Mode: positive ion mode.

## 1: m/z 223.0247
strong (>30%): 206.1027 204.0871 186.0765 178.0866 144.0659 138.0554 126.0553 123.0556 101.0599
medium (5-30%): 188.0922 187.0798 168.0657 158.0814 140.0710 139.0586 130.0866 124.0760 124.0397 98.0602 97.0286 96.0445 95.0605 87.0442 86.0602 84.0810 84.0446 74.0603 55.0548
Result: Small ions: 144.0659 C6H10NO3+, 97.0286 C5H5O2+, 74.0603 C3H8NO+. Retention 0.3 min.

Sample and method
Sample origin: Homo sapiens
Instrument: Q Exactive
Study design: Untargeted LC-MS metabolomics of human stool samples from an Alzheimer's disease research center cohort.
Material: stool
Data set: U19 Stanford ADRC Samples
